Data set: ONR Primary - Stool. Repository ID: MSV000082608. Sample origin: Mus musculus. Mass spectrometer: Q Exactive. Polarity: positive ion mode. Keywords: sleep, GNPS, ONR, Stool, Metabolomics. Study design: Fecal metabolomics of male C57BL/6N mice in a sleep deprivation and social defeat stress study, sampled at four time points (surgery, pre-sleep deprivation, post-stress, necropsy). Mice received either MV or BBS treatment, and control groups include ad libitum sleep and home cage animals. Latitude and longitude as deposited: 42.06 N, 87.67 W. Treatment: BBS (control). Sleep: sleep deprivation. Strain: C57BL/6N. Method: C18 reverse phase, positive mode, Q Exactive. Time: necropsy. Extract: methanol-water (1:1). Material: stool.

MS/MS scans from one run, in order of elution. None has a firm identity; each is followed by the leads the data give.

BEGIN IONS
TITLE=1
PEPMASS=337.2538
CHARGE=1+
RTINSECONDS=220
337.2527 87 C24H33O+ precursor
319.2424 58 C24H31+
276.1932 5
270.7502 5
240.2984 6
227.1440 42
209.1323 100 C16H17+
203.1436 7 C14H19O+
199.1465 6
167.0264 5
157.1023 5
121.1008 8 C9H13+
119.0854 10 C9H11+
109.0648 8 C7H9O+
107.0858 10 C8H11+
105.0699 5 C8H9+
93.0701 6 C7H9+
91.9110 6
85.0648 9 C5H9O+
84.0808 5
83.0859 6 C6H11+
81.0700 9 C6H9+
END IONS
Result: Best ion formula, uncertain: C24H33O+. Estimated probability 0.80.

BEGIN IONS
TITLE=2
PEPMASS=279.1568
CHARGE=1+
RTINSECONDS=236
279.1551 82 C14H24NaO4+ precursor
261.1486 13
256.0922 11
218.1913 20
149.0236 10
137.0953 11 C9H13O+
133.1010 13 C10H13+
121.1012 21 C9H13+
117.0701 11 C9H9+
109.1010 17 C8H13+
108.0889 12
107.0850 34 C8H11+
95.0857 60 C7H11+
94.8599 9
93.0700 18 C7H9+
91.0544 12 C7H7+
81.0699 100 C6H9+
79.0545 11 C6H7+
73.9467 9
71.0493 11 C4H7O+
69.0702 10 C5H9+
67.0546 56 C5H7+
END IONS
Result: Best ion formula, uncertain: C14H24NaO4+. Another ion of the same compound would help confirm this. Estimated probability 0.59.

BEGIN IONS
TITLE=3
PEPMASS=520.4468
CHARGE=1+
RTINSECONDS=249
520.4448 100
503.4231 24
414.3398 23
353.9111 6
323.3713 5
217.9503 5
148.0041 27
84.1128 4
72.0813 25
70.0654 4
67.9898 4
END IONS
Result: Composition C31H58N3O3+; not identified further. A better scan would help confirm this.

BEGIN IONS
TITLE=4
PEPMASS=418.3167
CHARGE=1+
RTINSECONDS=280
418.3145 12 C22H44NO6+ precursor
304.2092 2
204.1591 9 C10H22NO3+
195.1155 2
131.0859 2
104.0705 100 C4H10NO2+
95.0857 2
86.0600 25 C4H8NO+
58.0655 2
END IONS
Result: Best ion formula, uncertain: C22H44NO6+. Estimated probability 0.62.

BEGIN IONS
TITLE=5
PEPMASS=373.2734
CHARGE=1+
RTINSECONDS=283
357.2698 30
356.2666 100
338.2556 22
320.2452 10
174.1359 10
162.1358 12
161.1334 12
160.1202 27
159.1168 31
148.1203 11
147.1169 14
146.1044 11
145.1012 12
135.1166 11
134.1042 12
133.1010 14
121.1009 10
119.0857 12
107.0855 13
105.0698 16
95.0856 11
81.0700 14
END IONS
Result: Best ion formula, uncertain: C24H37O3+. Much of the strong signal is not assigned to this ion.

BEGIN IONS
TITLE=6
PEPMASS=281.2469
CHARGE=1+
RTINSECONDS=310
263.2371 21 C18H31O+
249.1846 100
231.1746 25
213.1638 30
151.1117 55 C10H15O+
147.1171 28 C11H15+
137.0958 39 C9H13O+
135.1166 51 C10H15+
133.1010 59 C10H13+
121.1011 88 C9H13+
119.0855 23 C9H11+
111.0805 21 C7H11O+
109.1011 45 C8H13+
107.0854 35 C8H11+
97.1013 44 C7H13+
95.0855 65 C7H11+
93.0700 33 C7H9+
91.0543 22 C7H7+
83.0856 58 C6H11+
81.0700 80 C6H9+
69.0703 47 C5H9+
67.0546 55 C5H7+
END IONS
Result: Composition C18H33O2+; not identified further. Estimated probability 1.00.

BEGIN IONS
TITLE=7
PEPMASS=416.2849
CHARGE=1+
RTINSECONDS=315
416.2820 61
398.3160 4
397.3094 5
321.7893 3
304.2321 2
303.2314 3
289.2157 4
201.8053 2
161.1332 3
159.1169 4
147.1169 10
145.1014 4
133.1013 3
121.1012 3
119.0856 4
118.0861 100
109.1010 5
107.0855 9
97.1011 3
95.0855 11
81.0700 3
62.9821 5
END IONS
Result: Best ion formula, uncertain: C24H40NaO4+. The selected precursor is its M+1 isotope peak.

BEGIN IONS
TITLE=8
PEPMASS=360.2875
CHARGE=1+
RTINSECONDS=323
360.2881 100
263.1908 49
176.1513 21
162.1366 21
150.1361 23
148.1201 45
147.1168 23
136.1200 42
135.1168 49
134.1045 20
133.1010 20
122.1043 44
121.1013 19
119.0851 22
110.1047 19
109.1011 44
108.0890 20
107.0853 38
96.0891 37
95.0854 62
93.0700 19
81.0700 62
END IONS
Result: Best ion formula, uncertain: C21H39NNaO2+. Another ion of the same compound would help confirm this.
